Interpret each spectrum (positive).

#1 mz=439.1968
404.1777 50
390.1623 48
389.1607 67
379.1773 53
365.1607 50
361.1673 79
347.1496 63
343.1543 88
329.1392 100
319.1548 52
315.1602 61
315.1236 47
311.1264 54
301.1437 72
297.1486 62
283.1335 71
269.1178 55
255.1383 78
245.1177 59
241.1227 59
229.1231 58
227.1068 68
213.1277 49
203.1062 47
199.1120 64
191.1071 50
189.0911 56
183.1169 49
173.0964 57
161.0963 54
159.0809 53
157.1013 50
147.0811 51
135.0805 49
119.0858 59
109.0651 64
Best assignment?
Likely calcium adduct ion: CaC18H38NO6Cl+. Confidence 0.61. RT 448 s.

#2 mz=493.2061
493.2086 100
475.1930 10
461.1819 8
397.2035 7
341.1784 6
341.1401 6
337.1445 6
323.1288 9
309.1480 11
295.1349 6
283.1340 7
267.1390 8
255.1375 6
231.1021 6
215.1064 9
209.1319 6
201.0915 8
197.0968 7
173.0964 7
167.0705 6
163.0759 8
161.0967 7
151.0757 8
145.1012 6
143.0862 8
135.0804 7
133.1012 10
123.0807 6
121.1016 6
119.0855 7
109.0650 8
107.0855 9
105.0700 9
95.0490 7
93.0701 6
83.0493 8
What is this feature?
Tentative composition C25H33O10+. A better scan would help confirm this. Confidence 0.61. RT 459 s.
Annotated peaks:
- m/z 493.2086 C25H33O10+ (precursor)
- m/z 461.1819 C24H29O9+ loss of CH4O
- m/z 341.1401 C20H21O5+
- m/z 309.1480 C20H21O3+
- m/z 283.1340 C18H19O3+
- m/z 267.1390 C18H19O2+
- m/z 255.1375 C17H19O2+
- m/z 231.1021 C14H15O3+
- m/z 215.1064 C14H15O2+
- m/z 209.1319 C16H17+
- m/z 201.0915 C13H13O2+
- m/z 197.0968 C14H13O+
- m/z 173.0964 C12H13O+
- m/z 167.0705 C9H11O3+
- m/z 163.0759 C10H11O2+
- m/z 161.0967 C11H13O+
- m/z 151.0757 C9H11O2+
- m/z 145.1012 C11H13+
- m/z 143.0862 C11H11+
- m/z 135.0804 C9H11O+
- m/z 133.1012 C10H13+
- m/z 123.0807 C8H11O+
- m/z 121.1016 C9H13+
- m/z 119.0855 C9H11+
- m/z 109.0650 C7H9O+
- m/z 107.0855 C8H11+
- m/z 105.0700 C8H9+
- m/z 95.0490 C6H7O+
- m/z 93.0701 C7H9+
- m/z 83.0493 C5H7O+

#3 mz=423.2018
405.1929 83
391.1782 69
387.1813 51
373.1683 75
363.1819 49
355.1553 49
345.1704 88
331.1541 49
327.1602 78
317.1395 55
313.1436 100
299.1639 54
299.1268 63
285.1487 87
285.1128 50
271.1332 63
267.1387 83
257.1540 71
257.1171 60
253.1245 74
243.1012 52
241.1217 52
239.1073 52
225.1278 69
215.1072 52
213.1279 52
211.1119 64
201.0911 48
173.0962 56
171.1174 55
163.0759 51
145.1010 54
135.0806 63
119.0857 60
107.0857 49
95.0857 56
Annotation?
C22H31O8+; most likely C22H30O8 as [M+H]+. No structure assigned. Confidence 0.89. RT 478 s.
Annotated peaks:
- m/z 405.1929 C22H29O7+ loss of H2O
- m/z 387.1813 C22H27O6+ loss of 2 H2O
- m/z 363.1819 C20H27O6+ loss of C2H4O2
- m/z 355.1553 C21H23O5+ loss of CH8O3
- m/z 345.1704 C20H25O5+ loss of C2H6O3
- m/z 331.1541 C19H23O5+ loss of C3H8O3
- m/z 327.1602 C20H23O4+ loss of C2H8O4
- m/z 317.1395 C18H21O5+
- m/z 313.1436 C19H21O4+
- m/z 299.1639 C19H23O3+
- m/z 285.1487 C18H21O3+
- m/z 271.1332 C17H19O3+
- m/z 257.1540 C17H21O2+
- m/z 257.1171 C16H17O3+
- m/z 243.1012 C15H15O3+
- m/z 225.1278 C16H17O+
- m/z 215.1072 C14H15O2+
- m/z 213.1279 C15H17O+
- m/z 211.1119 C15H15O+
- m/z 201.0911 C13H13O2+
- m/z 173.0962 C12H13O+
- m/z 171.1174 C13H15+
- m/z 163.0759 C10H11O2+
- m/z 145.1010 C11H13+
- m/z 135.0806 C9H11O+
- m/z 119.0857 C9H11+
- m/z 107.0857 C8H11+
- m/z 95.0857 C7H11+

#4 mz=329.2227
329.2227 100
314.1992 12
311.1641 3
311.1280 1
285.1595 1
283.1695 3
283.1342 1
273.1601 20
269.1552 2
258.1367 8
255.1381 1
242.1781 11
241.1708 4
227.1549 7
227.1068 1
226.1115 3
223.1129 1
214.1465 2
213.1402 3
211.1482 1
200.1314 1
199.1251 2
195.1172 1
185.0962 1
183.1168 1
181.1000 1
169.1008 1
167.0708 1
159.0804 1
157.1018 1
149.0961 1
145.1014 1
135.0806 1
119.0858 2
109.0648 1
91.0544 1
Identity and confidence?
C20H29N2O2+; most likely C20H28N2O2 as [M+H]+. No structure assigned. Confidence 0.71. RT 489 s.
Annotated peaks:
- m/z 329.2227 C20H29N2O2+ (precursor)
- m/z 314.1992 C19H26N2O2+•
- m/z 285.1595 C17H21N2O2+ loss of C3H8
- m/z 283.1695 C19H23O2+ loss of CH6N2
- m/z 273.1601 C16H21N2O2+ loss of C4H8
- m/z 258.1367 C15H18N2O2+•
- m/z 255.1381 C17H19O2+ loss of C3H10N2
- m/z 242.1781 C16H22N2+•
- m/z 241.1708 C16H21N2+ loss of C4H8O2
- m/z 227.1549 C15H19N2+
- m/z 227.1068 C15H15O2+
- m/z 214.1465 C14H18N2+•
- m/z 211.1482 C16H19+
- m/z 195.1172 C15H15+
- m/z 185.0962 C13H13O+
- m/z 183.1168 C14H15+
- m/z 169.1008 C13H13+
- m/z 159.0804 C11H11O+
- m/z 157.1018 C12H13+
- m/z 149.0961 C10H13O+
- m/z 145.1014 C11H13+
- m/z 135.0806 C9H11O+
- m/z 119.0858 C9H11+
- m/z 109.0648 C7H9O+
- m/z 91.0544 C7H7+

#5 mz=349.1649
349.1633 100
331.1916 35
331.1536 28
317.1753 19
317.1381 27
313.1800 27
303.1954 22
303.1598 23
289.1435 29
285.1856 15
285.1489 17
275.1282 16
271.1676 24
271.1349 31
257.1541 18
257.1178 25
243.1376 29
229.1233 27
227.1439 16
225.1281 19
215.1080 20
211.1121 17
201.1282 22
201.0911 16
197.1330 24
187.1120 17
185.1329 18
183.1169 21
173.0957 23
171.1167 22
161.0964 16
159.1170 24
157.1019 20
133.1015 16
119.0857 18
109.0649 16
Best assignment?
The ion is C19H25O6+. Confidence 1.00. RT 510 s.
Annotated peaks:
- m/z 349.1633 C19H25O6+ (precursor)
- m/z 331.1536 C19H23O5+ loss of H2O
- m/z 317.1381 C18H21O5+ loss of CH4O
- m/z 303.1598 C18H23O4+ loss of CH2O2
- m/z 289.1435 C17H21O4+ loss of C2H4O2
- m/z 285.1489 C18H21O3+ loss of CH2O2 + H2O
- m/z 275.1282 C16H19O4+ loss of C3H6O2
- m/z 257.1541 C17H21O2+ loss of C2H4O4
- m/z 257.1178 C16H17O3+ loss of C3H8O3
- m/z 243.1376 C16H19O2+
- m/z 229.1233 C15H17O2+
- m/z 227.1439 C16H19O+
- m/z 225.1281 C16H17O+
- m/z 215.1080 C14H15O2+
- m/z 211.1121 C15H15O+
- m/z 201.1282 C14H17O+
- m/z 201.0911 C13H13O2+
- m/z 197.1330 C15H17+
- m/z 187.1120 C13H15O+
- m/z 185.1329 C14H17+
- m/z 183.1169 C14H15+
- m/z 173.0957 C12H13O+
- m/z 171.1167 C13H15+
- m/z 161.0964 C11H13O+
- m/z 159.1170 C12H15+
- m/z 157.1019 C12H13+
- m/z 133.1015 C10H13+
- m/z 119.0857 C9H11+
- m/z 109.0649 C7H9O+

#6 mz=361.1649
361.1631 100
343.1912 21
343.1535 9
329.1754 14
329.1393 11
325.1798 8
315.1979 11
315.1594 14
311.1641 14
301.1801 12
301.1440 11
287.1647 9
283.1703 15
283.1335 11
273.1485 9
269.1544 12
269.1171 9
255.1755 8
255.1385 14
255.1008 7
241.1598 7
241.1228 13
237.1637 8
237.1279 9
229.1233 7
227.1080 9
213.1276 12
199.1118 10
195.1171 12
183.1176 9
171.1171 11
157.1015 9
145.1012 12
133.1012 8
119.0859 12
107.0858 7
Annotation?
The ion is C20H25O6+. Confidence 1.00. RT 541 s.
Annotated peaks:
- m/z 361.1631 C20H25O6+ (precursor)
- m/z 343.1535 C20H23O5+ loss of H2O
- m/z 329.1393 C19H21O5+ loss of CH4O
- m/z 315.1594 C19H23O4+ loss of CH2O2
- m/z 301.1440 C18H21O4+ loss of C2H4O2
- m/z 287.1647 C18H23O3+ loss of C2H2O3
- m/z 283.1703 C19H23O2+ loss of CH2O4
- m/z 283.1335 C18H19O3+ loss of C2H6O3
- m/z 273.1485 C17H21O3+ loss of C3H4O3
- m/z 269.1544 C18H21O2+ loss of C2H4O4
- m/z 269.1171 C17H17O3+ loss of C3H8O3
- m/z 255.1755 C18H23O+
- m/z 255.1385 C17H19O2+
- m/z 241.1598 C17H21O+
- m/z 241.1228 C16H17O2+
- m/z 237.1637 C18H21+
- m/z 237.1279 C17H17O+
- m/z 229.1233 C15H17O2+
- m/z 227.1080 C15H15O2+
- m/z 213.1276 C15H17O+
- m/z 199.1118 C14H15O+
- m/z 195.1171 C15H15+
- m/z 183.1176 C14H15+
- m/z 171.1171 C13H15+
- m/z 157.1015 C12H13+
- m/z 145.1012 C11H13+
- m/z 133.1012 C10H13+
- m/z 119.0859 C9H11+
- m/z 107.0858 C8H11+

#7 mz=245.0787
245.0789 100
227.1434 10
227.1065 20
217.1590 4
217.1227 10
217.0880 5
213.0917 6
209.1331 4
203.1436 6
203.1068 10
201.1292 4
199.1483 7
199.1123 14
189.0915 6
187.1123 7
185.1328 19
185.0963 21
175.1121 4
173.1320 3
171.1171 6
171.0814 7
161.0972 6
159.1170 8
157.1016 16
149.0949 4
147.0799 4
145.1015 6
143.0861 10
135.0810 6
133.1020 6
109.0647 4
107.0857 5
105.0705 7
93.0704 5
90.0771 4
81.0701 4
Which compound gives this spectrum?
Tentative composition C12H14NaO4+. RT 543 s.

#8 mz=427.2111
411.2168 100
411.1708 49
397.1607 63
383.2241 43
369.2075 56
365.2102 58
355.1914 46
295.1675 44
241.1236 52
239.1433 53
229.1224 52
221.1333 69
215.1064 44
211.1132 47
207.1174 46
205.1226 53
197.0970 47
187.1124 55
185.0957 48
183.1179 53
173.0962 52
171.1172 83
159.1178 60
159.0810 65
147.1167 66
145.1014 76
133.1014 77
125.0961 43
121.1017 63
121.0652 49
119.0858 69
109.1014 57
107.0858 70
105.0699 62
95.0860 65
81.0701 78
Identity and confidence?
Tentative composition C25H31O6+. Another ion of the same compound would help confirm this. Confidence 0.69. RT 575 s.
Annotated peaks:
- m/z 369.2075 C23H29O4+ loss of C2H2O2
- m/z 355.1914 C22H27O4+ loss of C3H4O2
- m/z 241.1236 C16H17O2+
- m/z 239.1433 C17H19O+
- m/z 229.1224 C15H17O2+
- m/z 221.1333 C17H17+
- m/z 215.1064 C14H15O2+
- m/z 207.1174 C16H15+
- m/z 205.1226 C13H17O2+
- m/z 197.0970 C14H13O+
- m/z 187.1124 C13H15O+
- m/z 185.0957 C13H13O+
- m/z 183.1179 C14H15+
- m/z 173.0962 C12H13O+
- m/z 171.1172 C13H15+
- m/z 159.1178 C12H15+
- m/z 159.0810 C11H11O+
- m/z 147.1167 C11H15+
- m/z 145.1014 C11H13+
- m/z 133.1014 C10H13+
- m/z 125.0961 C8H13O+
- m/z 121.1017 C9H13+
- m/z 121.0652 C8H9O+
- m/z 119.0858 C9H11+
- m/z 109.1014 C8H13+
- m/z 107.0858 C8H11+
- m/z 105.0699 C8H9+
- m/z 95.0860 C7H11+
- m/z 81.0701 C6H9+

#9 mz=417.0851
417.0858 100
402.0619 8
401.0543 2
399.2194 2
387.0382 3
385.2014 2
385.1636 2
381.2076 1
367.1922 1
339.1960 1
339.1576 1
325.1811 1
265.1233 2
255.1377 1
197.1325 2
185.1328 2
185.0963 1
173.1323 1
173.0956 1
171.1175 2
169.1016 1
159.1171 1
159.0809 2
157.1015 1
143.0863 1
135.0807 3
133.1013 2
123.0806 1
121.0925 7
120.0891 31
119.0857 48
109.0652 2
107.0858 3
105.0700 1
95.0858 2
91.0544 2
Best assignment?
By mass alone: 135.0807 C9H11O+, 119.0857 C9H11+, 107.0858 C8H11+. Ranked ion formulas (unconfirmed): C20H18ClN2O6+ 0.26. RT 583 s.

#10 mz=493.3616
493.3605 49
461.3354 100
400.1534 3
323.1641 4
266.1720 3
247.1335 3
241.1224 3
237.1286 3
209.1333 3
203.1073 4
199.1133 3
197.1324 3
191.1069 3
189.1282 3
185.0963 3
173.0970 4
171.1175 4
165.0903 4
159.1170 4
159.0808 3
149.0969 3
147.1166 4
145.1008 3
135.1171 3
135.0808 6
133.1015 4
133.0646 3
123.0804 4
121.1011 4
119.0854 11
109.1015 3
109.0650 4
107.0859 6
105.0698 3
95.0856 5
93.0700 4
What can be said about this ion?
Mass differences fit CH4O to 461.3354. By mass alone: 135.0808 C9H11O+, 119.0854 C9H11+, 107.0859 C8H11+. RT 583 s.

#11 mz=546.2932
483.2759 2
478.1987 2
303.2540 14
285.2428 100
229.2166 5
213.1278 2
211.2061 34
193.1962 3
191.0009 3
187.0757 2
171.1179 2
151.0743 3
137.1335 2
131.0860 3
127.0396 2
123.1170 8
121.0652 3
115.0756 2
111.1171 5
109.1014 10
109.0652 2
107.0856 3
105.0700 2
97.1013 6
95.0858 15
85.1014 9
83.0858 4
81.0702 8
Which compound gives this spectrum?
Tentatively the lipid SQMG 14:0 (C23H44O11S, [M+NH4]+). Confidence 0.66. RT 587 s.
Annotated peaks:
- m/z 303.2540 C17H35O4+
- m/z 285.2428 C17H33O3+
- m/z 229.2166 C14H29O2+
- m/z 211.2061 C14H27O+
- m/z 123.1170 C9H15+
- m/z 111.1171 C8H15+
- m/z 109.1014 C8H13+
- m/z 97.1013 C7H13+
- m/z 95.0858 C7H11+
- m/z 85.1014 C6H13+
- m/z 83.0858 C6H11+
- m/z 81.0702 C6H9+

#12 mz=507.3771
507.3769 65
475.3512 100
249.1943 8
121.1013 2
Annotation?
C27H52N2NaO5+; most likely C27H52N2O5 as [M+Na]+. No structure assigned. Confidence 0.80. RT 596 s.
Annotated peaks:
- m/z 507.3769 C27H52N2NaO5+ (precursor)
- m/z 475.3512 C26H48N2NaO4+ loss of CH4O
- m/z 249.1943 C13H26N2NaO+

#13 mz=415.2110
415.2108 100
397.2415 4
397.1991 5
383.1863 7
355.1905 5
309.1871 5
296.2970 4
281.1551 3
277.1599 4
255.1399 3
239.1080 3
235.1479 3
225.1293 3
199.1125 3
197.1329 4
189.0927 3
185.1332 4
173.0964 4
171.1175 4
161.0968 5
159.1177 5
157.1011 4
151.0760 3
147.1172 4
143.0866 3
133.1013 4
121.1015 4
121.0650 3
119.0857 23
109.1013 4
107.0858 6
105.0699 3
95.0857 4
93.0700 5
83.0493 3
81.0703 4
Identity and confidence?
[M+H]+ of C24H30O6; best candidate, uncertain: Eplerenone, COC(=O)C1CC2=CC(=O)CCC2(C)C23OC2CC2(C)C(CCC24CCC(=O)O4)C13. A better scan would help confirm this. Confidence 0.62. RT 601 s.
Annotated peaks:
- m/z 415.2108 C24H31O6+ (precursor)
- m/z 383.1863 C23H27O5+ loss of CH4O
- m/z 355.1905 C22H27O4+ loss of C2H4O2
- m/z 281.1551 C19H21O2+
- m/z 277.1599 C20H21O+
- m/z 239.1080 C16H15O2+
- m/z 235.1479 C18H19+
- m/z 199.1125 C14H15O+
- m/z 197.1329 C15H17+
- m/z 185.1332 C14H17+
- m/z 173.0964 C12H13O+
- m/z 171.1175 C13H15+
- m/z 161.0968 C11H13O+
- m/z 159.1177 C12H15+
- m/z 157.1011 C12H13+
- m/z 151.0760 C9H11O2+
- m/z 147.1172 C11H15+
- m/z 143.0866 C11H11+
- m/z 133.1013 C10H13+
- m/z 121.1015 C9H13+
- m/z 121.0650 C8H9O+
- m/z 119.0857 C9H11+
- m/z 109.1013 C8H13+
- m/z 107.0858 C8H11+
- m/z 105.0699 C8H9+
- m/z 95.0857 C7H11+
- m/z 93.0700 C7H9+
- m/z 83.0493 C5H7O+
- m/z 81.0703 C6H9+
Possible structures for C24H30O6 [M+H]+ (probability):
- Eplerenone, COC(=O)C1CC2=CC(=O)CCC2(C)C23OC2CC2(C)C(CCC24CCC(=O)O4)C13 0.62
- not listed 0.38

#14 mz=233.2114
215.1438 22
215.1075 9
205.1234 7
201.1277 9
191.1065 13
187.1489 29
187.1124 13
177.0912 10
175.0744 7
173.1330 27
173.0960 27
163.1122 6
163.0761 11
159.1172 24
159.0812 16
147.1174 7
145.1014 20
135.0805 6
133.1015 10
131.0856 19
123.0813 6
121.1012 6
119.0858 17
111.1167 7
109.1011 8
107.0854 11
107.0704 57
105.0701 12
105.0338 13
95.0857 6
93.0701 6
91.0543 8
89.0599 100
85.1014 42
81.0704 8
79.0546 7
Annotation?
C13H29O3+; most likely C13H28O3 as [M+H]+. No structure assigned. RT 604 s.

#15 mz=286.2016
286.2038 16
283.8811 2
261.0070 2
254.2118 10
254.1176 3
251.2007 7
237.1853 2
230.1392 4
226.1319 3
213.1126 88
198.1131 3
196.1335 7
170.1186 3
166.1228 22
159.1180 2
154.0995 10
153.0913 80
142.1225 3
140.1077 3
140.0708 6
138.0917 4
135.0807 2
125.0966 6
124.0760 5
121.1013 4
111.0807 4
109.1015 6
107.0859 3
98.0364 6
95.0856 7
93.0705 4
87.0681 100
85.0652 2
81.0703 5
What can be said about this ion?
Tentative composition C15H28NO4+. Confidence 0.84. RT 607 s.
Annotated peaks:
- m/z 286.2038 C15H28NO4+ (precursor)
- m/z 230.1392 C11H20NO4+ loss of C4H8
- m/z 213.1126 C11H17O4+ loss of C4H11N
- m/z 196.1335 C11H18NO2+ loss of C4H10O2
- m/z 166.1228 C10H16NO+
- m/z 153.0913 C9H13O2+
- m/z 125.0966 C8H13O+
- m/z 121.1013 C9H13+
- m/z 111.0807 C7H11O+
- m/z 109.1015 C8H13+
- m/z 95.0856 C7H11+
- m/z 81.0703 C6H9+

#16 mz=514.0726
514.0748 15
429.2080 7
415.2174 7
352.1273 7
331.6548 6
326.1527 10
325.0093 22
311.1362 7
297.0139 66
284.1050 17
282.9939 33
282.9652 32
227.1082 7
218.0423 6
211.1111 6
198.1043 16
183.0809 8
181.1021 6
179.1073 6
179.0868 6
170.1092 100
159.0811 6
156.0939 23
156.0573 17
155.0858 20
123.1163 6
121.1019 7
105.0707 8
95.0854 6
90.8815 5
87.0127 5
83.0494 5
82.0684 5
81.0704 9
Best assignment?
By mass alone: 155.0858 C12H11+, 121.1019 C9H13+, 95.0854 C7H11+, 83.0494 C5H7O+, 81.0704 C6H9+. Ranked ion formulas (unconfirmed): C18H22NNaO13P+ 0.25. RT 607 s.

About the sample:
Source given for the study: environmental samples
Instrument: Q Exactive
Study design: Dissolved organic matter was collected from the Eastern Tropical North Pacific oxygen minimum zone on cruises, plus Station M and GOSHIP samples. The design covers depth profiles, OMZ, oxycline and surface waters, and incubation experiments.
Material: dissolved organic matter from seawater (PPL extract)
Extract: solid phase extraction (PPL), methanol
Method: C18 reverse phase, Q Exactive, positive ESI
Study: Lab ETNP 2017 and 2018
Tags: DOM, marine metabolomes
Accession: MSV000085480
